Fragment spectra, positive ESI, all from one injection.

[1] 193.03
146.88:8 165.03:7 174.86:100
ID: Reads as inorganic or metal-containing ion.

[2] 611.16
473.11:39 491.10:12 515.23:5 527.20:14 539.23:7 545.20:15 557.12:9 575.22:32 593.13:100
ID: Best ion formula, uncertain: C27H31O16+.

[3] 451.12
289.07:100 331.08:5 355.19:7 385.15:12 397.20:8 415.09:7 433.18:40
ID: Best ion formula, uncertain: C21H23O11+.

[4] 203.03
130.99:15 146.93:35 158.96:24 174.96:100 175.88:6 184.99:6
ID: Reads as inorganic or metal-containing ion.

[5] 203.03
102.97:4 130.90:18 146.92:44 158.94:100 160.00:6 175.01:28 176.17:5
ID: Reads as inorganic or metal-containing ion.

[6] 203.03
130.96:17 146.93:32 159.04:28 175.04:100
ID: Best ion formula, uncertain: C11H7O4+.

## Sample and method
Mass spectrometer: LTQ-FT
